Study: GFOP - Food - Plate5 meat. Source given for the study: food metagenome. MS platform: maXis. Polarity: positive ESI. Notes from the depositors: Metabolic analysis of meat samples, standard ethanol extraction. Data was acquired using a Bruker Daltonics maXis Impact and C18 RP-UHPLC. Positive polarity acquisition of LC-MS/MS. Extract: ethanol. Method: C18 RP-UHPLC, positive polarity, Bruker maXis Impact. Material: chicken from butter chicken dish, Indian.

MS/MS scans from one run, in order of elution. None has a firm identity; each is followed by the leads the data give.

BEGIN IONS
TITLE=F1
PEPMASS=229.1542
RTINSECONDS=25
70.0665 12
110.0716 18
114.0571 8
124.0754 7 C7H10NO+ (C4H11NO2 lost)
137.1085 5
142.0856 100 C7H12NO2+ (C4H9NO lost)
143.0887 7
151.1229 7 C9H15N2+ (C2H6O3 lost)
156.0757 5
229.1540 97 C11H21N2O3+ precursor
END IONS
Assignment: [M]+ of C11H21N2O3, probably Tmap, CC(C(=O)N1CCCC1C(=O)[O-])[N+](C)(C)C. (p = 0.75).
Possible structures for C11H20N2O3 [M]+ (probability): Tmap, CC(C(=O)N1CCCC1C(=O)[O-])[N+](C)(C)C 0.75 | something else 0.25

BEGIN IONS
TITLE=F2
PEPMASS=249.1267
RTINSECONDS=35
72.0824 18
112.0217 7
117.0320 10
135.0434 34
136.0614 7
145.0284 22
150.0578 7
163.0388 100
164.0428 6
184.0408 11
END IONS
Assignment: Best ion formula, uncertain: C10H21N2O3S+. A better scan would help confirm this. Much of the strong signal is not assigned to this ion.

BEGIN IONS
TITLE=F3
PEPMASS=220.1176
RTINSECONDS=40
90.0565 9
95.0495 8 C6H7O+ (C3H11NO4 lost)
98.0235 10 C4H4NO2+ (C5H14O3 lost)
106.0654 8 C7H8N+ (C2H10O5 lost)
120.0818 31
124.0756 27 C7H10NO+ (C2H8O4 lost)
134.0597 100 C8H8NO+ (CH10O4 lost)
142.0852 9 C7H12NO2+ (C2H6O3 lost)
158.0951 7
204.0777 8
END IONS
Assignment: [M+H]+ of C9H17NO5, probably pantothenic acid, CC(C)(CO)C(O)C(=O)NCCC(=O)O. A better scan would help confirm this. (p = 0.83).
Possible structures for C9H17NO5 [M+H]+ (probability): pantothenic acid, CC(C)(CO)C(O)C(=O)NCCC(=O)O 0.83 | something else 0.17

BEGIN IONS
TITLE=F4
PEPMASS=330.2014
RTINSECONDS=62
70.0671 6
86.0981 10
105.0343 21 C7H5O+
129.1029 7 C6H13N2O+
149.0596 100 C9H9O2+ (C6H19N3O3 lost)
150.0635 5
155.0821 7 C7H11N2O2+ (C8H17NO3 lost)
217.1164 33 C9H17N2O4+ (C6H11NO lost)
END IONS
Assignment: Best ion formula, uncertain: C15H28N3O5+. The call may need more than this one scan. (p = 0.66).
Possible structures for C15H27N3O5 [M+H]+ (probability): Ile-Pro-Thr, CCC(C)C(N)C(=O)N1CCCC1C(=O)NC(C(=O)O)C(C)O 0.11 | Leu-Pro-Thr, CC(C)CC(N)C(=O)N1CCCC1C(=O)NC(C(=O)O)C(C)O 0.03 | something else 0.86

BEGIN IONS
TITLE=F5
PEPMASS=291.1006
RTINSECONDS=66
73.0123 8
84.0452 36 C4H6NO+
99.0264 9 C5H7S+ (C6H12N2O5 lost)
116.0526 6 C5H10NS+ (C6H9NO5 lost)
130.0499 13 C5H8NO3+ (C6H11NO2S lost)
145.0314 100 C6H9O2S+ (C5H10N2O3 lost)
146.0351 7
147.0289 4 C5H7O5+ (C6H12N2S lost)
162.0582 10 C6H12NO2S+ (C5H7NO3 lost)
END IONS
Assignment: Tentatively CC=CSCC(NC(=O)CCC(N)C(=O)O)C(=O)O (C11H18N2O5S, [M+H]+). Class: Carboxylic acids and derivatives. (p = 0.65).
Possible structures for C11H18N2O5S [M+H]+ (probability): CC=CSCC(NC(=O)CCC(N)C(=O)O)C(=O)O 0.65 | something else 0.35

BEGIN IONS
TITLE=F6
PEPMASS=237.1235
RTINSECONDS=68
103.0555 11
107.0516 7
119.0472 8
120.0804 100 C8H10N+ (C4H7NO3 lost)
121.0820 8
134.0952 6 C9H12N+ (C3H5NO3 lost)
147.0418 39
148.0449 5
166.0846 15 C9H12NO2+ (C3H5NO lost)
178.0827 7
END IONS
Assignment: Likely formula C12H16N2O3 ([M+H]+, ion C12H17N2O3+). Class: Carboxylic acids and derivatives. A better scan would help confirm this. (p = 0.87).
Possible structures for C12H16N2O3 [M+H]+ (probability): Ala-phe, CC(N)C(=O)NC(Cc1ccccc1)C(=O)O 0.09 | beta-Ala-Phe, NCCC(=O)NC(Cc1ccccc1)C(=O)O 0.09 | something else 0.82

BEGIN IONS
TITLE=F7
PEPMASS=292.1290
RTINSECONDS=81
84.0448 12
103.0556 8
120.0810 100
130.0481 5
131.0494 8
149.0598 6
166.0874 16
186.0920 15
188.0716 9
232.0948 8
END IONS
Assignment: Small ions: 120.0810 C8H10N+, 84.0448 C4H6NO+.

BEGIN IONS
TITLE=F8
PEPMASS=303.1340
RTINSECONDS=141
195.0914 100 C13H11N2+ (C3H8O4 lost)
196.0952 15
206.0849 5
207.0911 10 C14H11N2+ (C2H8O4 lost)
224.0933 4
225.1024 7 C14H13N2O+ (C2H6O3 lost)
267.1108 4
285.1233 42 C16H17N2O3+ (H2O lost)
286.1259 7
303.1348 6 C16H19N2O4+ precursor
END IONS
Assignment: Tentatively Aspergillspin B, OCC(O)C(O)CC(O)c1nccc2c1[nH]c1ccccc12 (C16H18N2O4, [M+H]+). Class: Harmala alkaloids. (p = 0.63).
Possible structures for C16H18N2O4 [M+H]+ (probability): Aspergillspin B, OCC(O)C(O)CC(O)c1nccc2c1[nH]c1ccccc12 0.63 | something else 0.37

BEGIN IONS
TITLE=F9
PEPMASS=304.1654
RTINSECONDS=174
72.0817 10 C4H10N+
84.0800 8 C5H10N+
144.0802 21 C10H10N+ (C6H12N2O3 lost)
146.0605 30 C9H8NO+ (C7H14N2O2 lost)
159.0925 21 C10H11N2+ (C6H11NO3 lost)
182.0857 6
188.0710 100 C11H10NO2+ (C5H12N2O lost)
195.0932 20
205.0969 11 C11H13N2O2+ (C5H9NO lost)
285.1225 19
END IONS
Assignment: [M+H]+ of C16H21N3O3; a weak lead is Val-trp, CC(C)C(N)C(=O)NC(Cc1c[nH]c2ccccc12)C(=O)O or something close to it. (p = 0.60).
Possible structures for C16H21N3O3 [M+H]+ (probability): Val-trp, CC(C)C(N)C(=O)NC(Cc1c[nH]c2ccccc12)C(=O)O 0.60 | 2-(2-aminopentanoylamino)-3-(1H-indol-3-yl)propanoic acid, CCCC(N)C(=O)NC(Cc1c[nH]c2ccccc12)C(=O)O 0.07 | tryptophylvaline, CC(C)C(NC(=O)C(N)Cc1c[nH]c2ccccc12)C(=O)O 0.04 | something else 0.29

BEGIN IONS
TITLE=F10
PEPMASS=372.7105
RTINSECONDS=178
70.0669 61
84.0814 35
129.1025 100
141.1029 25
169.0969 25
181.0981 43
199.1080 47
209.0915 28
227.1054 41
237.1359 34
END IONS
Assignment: Small ions: 141.1029 C7H13N2O+, 84.0814 C5H10N+.

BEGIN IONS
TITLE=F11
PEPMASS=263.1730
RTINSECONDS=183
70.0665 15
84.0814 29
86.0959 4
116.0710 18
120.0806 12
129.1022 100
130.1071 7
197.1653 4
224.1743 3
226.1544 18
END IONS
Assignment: Ranked ion formulas (unconfirmed): C15H23N2O2+ (score 0.13, explains 57%). Small ions: 116.0710 C5H10NO2+, 84.0814 C5H10N+.

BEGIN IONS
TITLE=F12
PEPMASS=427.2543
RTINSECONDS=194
70.0675 40
84.0819 38
86.0968 33 C5H12N+
110.0713 35 C5H8N3+
129.1021 100 C6H13N2O+
171.1115 82 C8H15N2O2+
183.1498 54 C10H19N2O+
199.1049 53
211.1448 30 C11H19N2O2+
411.1998 37
END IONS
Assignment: Likely formula C20H34N4O6 ([M+H]+, ion C20H35N4O6+). A better scan would help confirm this. (p = 0.83).
Possible structures for C20H34N4O6 [M+H]+ (probability): CCC(C)C(NC(=O)C1CCCN1C(=O)C(N)C(C)O)C(=O)N1CCCC1C(=O)O (in silico) 0.05 | CC(C)CC(NC(=O)C1CCCN1C(=O)C(N)C(C)O)C(=O)N1CCCC1C(=O)O (in silico) 0.05 | something else 0.90

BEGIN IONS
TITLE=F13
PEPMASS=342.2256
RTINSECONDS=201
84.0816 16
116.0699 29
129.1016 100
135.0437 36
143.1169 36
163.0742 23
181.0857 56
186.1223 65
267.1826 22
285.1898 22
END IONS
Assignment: Best ion formula, uncertain: C18H32NO5+. The call may need more than this one scan. Much of the strong signal is not assigned to this ion.

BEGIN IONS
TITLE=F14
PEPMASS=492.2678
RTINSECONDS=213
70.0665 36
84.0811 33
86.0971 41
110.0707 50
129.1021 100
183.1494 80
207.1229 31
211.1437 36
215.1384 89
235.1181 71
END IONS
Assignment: Small ions: 86.0971 C5H12N+, 84.0811 C5H10N+.

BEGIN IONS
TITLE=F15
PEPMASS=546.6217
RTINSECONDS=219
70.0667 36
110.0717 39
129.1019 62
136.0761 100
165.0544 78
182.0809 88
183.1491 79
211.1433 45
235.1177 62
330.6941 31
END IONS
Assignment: Small ions: 136.0761 C8H10NO+.

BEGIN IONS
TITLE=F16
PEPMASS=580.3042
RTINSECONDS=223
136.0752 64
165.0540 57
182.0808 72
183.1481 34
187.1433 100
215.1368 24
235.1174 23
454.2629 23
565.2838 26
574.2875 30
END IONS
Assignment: Unknown.

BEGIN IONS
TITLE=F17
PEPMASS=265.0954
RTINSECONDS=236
167.0595 9 C11H7N2+ (C5H6O2 lost)
185.0700 10 C11H9N2O+ (C5H4O lost)
206.0826 91 C14H10N2+•
207.0880 27
219.0902 23 C15H11N2+ (CH2O2 lost)
220.0945 4
235.0847 8 C15H11N2O+ (CH2O lost)
247.0852 40 C16H11N2O+ (H2O lost)
248.0899 9
265.0955 100 C16H13N2O2+ precursor
END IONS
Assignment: [M+H]+ of C16H12N2O2, probably Perlolyrine, OCc1ccc(-c2nccc3c2[nH]c2ccccc23)o1. (p = 0.74).
Possible structures for C16H12N2O2 [M+H]+ (probability): Perlolyrine, OCc1ccc(-c2nccc3c2[nH]c2ccccc23)o1 0.74 | something else 0.26

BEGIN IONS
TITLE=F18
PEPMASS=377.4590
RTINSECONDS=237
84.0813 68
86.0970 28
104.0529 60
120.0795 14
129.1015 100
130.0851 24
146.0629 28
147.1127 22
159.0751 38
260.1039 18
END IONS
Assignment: Small ions: 86.0970 C5H12N+, 84.0813 C5H10N+.

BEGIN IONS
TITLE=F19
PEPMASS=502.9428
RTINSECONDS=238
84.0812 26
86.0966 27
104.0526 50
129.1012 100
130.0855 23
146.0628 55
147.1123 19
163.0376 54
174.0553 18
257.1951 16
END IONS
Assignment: Small ions: 86.0966 C5H12N+, 84.0812 C5H10N+.

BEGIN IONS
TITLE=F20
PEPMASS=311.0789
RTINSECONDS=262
92.0496 19 C6H6N+
108.0439 34 C6H6NO+
154.0601 11 C6H8N3O2+ (C6H7NO2S lost)
155.0676 8
156.0106 40 C6H6NO2S+ (C6H9N3O2 lost)
156.0759 100 C6H10N3O2+ (C6H5NO2S lost)
173.0574 8
218.0218 8 C6H8N3O4S+ (C6H7N lost)
245.1016 12 C12H13N4O2+ (H2O2S lost)
311.0790 19 C12H15N4O4S+ precursor
END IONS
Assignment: [M+H]+ of C12H14N4O4S, probably Sulfadimethoxine, COc1cc(NS(=O)(=O)c2ccc(N)cc2)nc(OC)n1. Class: Benzene and substituted derivatives. (p = 0.79).
Possible structures for C12H14N4O4S [M+H]+ (probability): Sulfadimethoxine, COc1cc(NS(=O)(=O)c2ccc(N)cc2)nc(OC)n1 0.79 | sulphamoprine, COc1cc(OC)nc(NS(=O)(=O)c2ccc(N)cc2)n1 0.09 | Sulfadoxine, COc1ncnc(NS(=O)(=O)c2ccc(N)cc2)c1OC 0.05 | something else 0.07

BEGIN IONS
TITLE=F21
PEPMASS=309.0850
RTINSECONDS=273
180.0794 3
205.0746 5 C14H9N2+ (C3H4O4 lost)
206.0824 16 C14H10N2+•
207.0891 7
234.0773 3
235.0847 8 C15H11N2O+ (C2H2O3 lost)
263.0796 100 C16H11N2O2+ (CH2O2 lost)
264.0829 16
281.0900 11 C16H13N2O3+ (CO lost)
309.0847 5 C17H13N2O4+ precursor
END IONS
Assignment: [M+H]+ of C17H12N2O4, probably Flazin, O=C(O)c1cc2c([nH]c3ccccc32)c(-c2ccc(CO)o2)n1. Class: Harmala alkaloids. (p = 0.81).
Possible structures for C17H12N2O4 [M+H]+ (probability): Flazin, O=C(O)c1cc2c([nH]c3ccccc32)c(-c2ccc(CO)o2)n1 0.81 | something else 0.19

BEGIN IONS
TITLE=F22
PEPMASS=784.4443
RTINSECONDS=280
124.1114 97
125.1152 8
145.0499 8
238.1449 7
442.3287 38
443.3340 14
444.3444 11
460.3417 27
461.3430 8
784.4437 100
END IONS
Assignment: Mass differences fit C12H20O10 to 460.3417. Small ions: 124.1114 C8H14N+.

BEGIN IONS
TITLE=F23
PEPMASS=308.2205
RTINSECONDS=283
122.0585 6 C7H8NO+ (C11H22O2 lost)
123.0657 5
136.0759 6 C8H10NO+ (C10H20O2 lost)
179.1287 12 C11H17NO+•
206.0821 5
262.2165 11 C17H28NO+ (CH2O2 lost)
263.0792 28
290.2089 68 C18H28NO2+ (H2O lost)
291.2140 12
308.2202 100 C18H30NO3+ precursor
END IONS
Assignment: Likely formula C18H29NO3 ([M+H]+, ion C18H30NO3+). A better scan would help confirm this. (p = 0.89).
Possible structures for C18H29NO3 [M+H]+ (probability): 1-hydroxy-12-(5-hydroxy-6-methylpyridin-2-yl)dodecan-6-one, Cc1nc(CCCCCCC(=O)CCCCCO)ccc1O 0.05 | 12-(4-hydroxyanilino)dodecanoic acid, O=C(O)CCCCCCCCCCCNc1ccc(O)cc1 0.03 | O=C(O)CC1(CN2CC3(CCCCC3)CC2=O)CCCCC1 0.03 | something else 0.89

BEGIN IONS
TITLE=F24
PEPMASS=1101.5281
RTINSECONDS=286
85.0293 13 C4H5O2+
129.0539 45 C6H9O3+
145.0484 28 C6H9O4+
147.0639 100 C6H11O4+
163.0593 31 C6H11O5+
271.2408 44 C20H31+
273.0946 26 C12H17O7+
309.1160 73 C12H21O9+
310.1206 12
325.1106 20 C12H21O10+
END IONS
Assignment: [M+H]+ of C50H84O26; a weak lead is C=CC(C)(CCC=C(C)CCC=C(C)CCC=C(C)COC1OC(COC2OC(C)C(O)C(O)C2O)C(O)C(O)C1OC1OC(CO)C(O)C(O)C1O)OC1OC(CO)C(OC2OC(CO)C(O)C(O)C2O)C(O)C1O or something close to it. (p = 0.53).
Possible structures for C50H84O26 [M+H]+ (probability): C=CC(C)(CCC=C(C)CCC=C(C)CCC=C(C)COC1OC(COC2OC(C)C(O)C(O)C2O)C(O)C(O)C1OC1OC(CO)C(O)C(O)C1O)OC1OC(CO)C(O)C(O)C1OC1OC(CO)C(O)C(O)C1O 0.20 | Capsianoside III, C=CC(C)(CCC=C(C)CCC=C(C)CCC=C(C)COC1OC(CO)C(O)C(O)C1OC1OC(COC2OC(C)C(O)C(O)C2O)C(O)C(O)C1O)OC1OC(CO)C(O)C(O)C1OC1OC(CO)C(O)C(O)C1O 0.17 | C=CC(C)(CCC=C(C)CCC=C(C)CCC=C(C)COC1OC(COC2OC(C)C(O)C(O)C2O)C(O)C(O)C1OC1OC(CO)C(O)C(O)C1O)OC1OC(CO)C(OC2OC(CO)C(O)C(O)C2O)C(O)C1O 0.05 | C=CC(C)(CCC=C(C)CCC=C(C)C(O)CC=C(C)COC1OC(COC2OC(C)C(O)C(O)C2O)C(OC2OC(C)C(O)C(O)C2O)C(O)C1O)OC1OC(CO)C(O)C(O)C1OC1OC(CO)C(O)C(O)C1O 0.04 | something else 0.54

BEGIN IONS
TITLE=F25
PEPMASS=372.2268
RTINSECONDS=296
114.0659 3 C4H8N3O+
137.0584 13 C8H9O2+
206.1648 3 C12H20N3+ (C9H10O3 lost)
236.1734 6 C13H22N3O+ (C8H8O2 lost)
248.1761 9 C14H22N3O+ (C7H8O2 lost)
286.1177 5 C15H16N3O3+ (C6H14 lost)
287.1255 2 C15H17N3O3+•
344.2308 3 C20H30N3O2+ (CO lost)
357.2041 11 C20H27N3O3+•
372.2262 100 C21H30N3O3+ precursor
END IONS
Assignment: Best ion formula, uncertain: C21H30N3O3+. (p = 0.67)

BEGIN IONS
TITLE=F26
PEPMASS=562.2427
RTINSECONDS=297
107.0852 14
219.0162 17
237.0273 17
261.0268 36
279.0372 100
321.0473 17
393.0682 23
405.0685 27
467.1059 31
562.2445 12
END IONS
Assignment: Small ions: 107.0852 C8H11+.

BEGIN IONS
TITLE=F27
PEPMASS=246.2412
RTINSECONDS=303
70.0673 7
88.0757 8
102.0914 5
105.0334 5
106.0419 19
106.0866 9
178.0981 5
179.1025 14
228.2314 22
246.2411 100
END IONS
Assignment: Likely formula C14H31NO2 ([M+H]+, ion C14H32NO2+).

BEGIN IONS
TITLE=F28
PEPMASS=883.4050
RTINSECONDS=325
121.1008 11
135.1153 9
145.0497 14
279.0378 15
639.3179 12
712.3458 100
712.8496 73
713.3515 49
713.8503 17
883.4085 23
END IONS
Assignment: Small ions: 121.1008 C9H13+.

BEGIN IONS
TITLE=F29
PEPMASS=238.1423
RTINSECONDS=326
109.0640 9 C7H9O+ (C6H11NO2 lost)
119.0856 6 C9H11+ (C4H9NO3 lost)
136.1118 25 C9H14N+ (C4H6O3 lost)
137.0960 4
148.0748 22 C9H10NO+ (C4H10O2 lost)
149.0836 3
150.1275 4 C10H16N+ (C3H4O3 lost)
178.1218 100 C11H16NO+ (C2H4O2 lost)
179.1250 6
238.1423 8 C13H20NO3+ precursor
END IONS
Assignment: Likely formula C13H19NO3 ([M+H]+, ion C13H20NO3+). (p = 0.86)

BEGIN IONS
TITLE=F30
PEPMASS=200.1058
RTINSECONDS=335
105.0409 3
106.0651 19 C7H8N+ (C6H6O lost)
107.0727 14 C7H9N+•
108.0443 19 C6H6NO+ (C7H8 lost)
109.0518 100 C6H7NO+•
110.0552 3
155.0819 3
185.0825 7
198.0874 3
200.1064 32 C13H14NO+ precursor
END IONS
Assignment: [M+H]+ of C13H13NO; a weak lead is 3-(4-methylanilino)phenol, Cc1ccc(Nc2cccc(O)c2)cc1 or something close to it. Class: Benzene and substituted derivatives. (p = 0.51)

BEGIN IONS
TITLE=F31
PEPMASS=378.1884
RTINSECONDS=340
115.0526 3
143.0466 2
147.0795 8 C10H11O+
175.0743 18 C11H11O2+
176.0784 2
207.1002 100 C12H15O3+ (C8H13NO3 lost)
208.1034 12
END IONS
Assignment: Likely formula C20H24O6 ([M+NH4]+, ion C20H28NO6+). (p = 0.76).
Possible structures for C20H24O6 [M+NH4]+ (probability): COc1cc(C2CC(C)c3cc(OC)c(O)c(OC)c32)cc(OC)c1O 0.18 | COc1cc(C=CC(C)c2cc(OC)c(O)c(OC)c2)cc(OC)c1O 0.09 | COc1cc(C2CCCc3cc(OC)c(O)c(OC)c32)cc(OC)c1O (in silico) 0.03 | something else 0.70

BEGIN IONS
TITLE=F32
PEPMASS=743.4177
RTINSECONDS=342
85.0287 47 C4H5O2+
129.0544 59 C6H9O3+
147.0632 46
149.1311 42 C11H17+
161.1316 26 C12H17+
257.1003 27 C12H17O6+
271.2390 100
293.1191 33
399.2875 27 C26H39O3+
417.2948 60
END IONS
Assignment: Likely formula C38H62O14 ([M+H]+, ion C38H63O14+). Class: Prenol lipids. (p = 0.75)

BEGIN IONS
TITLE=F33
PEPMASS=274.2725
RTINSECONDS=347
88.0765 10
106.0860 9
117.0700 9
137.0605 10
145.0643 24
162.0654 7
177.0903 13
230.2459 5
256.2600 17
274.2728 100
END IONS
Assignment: The ion is C16H36NO2+.

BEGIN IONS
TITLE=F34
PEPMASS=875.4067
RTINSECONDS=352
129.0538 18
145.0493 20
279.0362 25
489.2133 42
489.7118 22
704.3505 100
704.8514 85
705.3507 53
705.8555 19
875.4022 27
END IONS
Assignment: Unassigned.
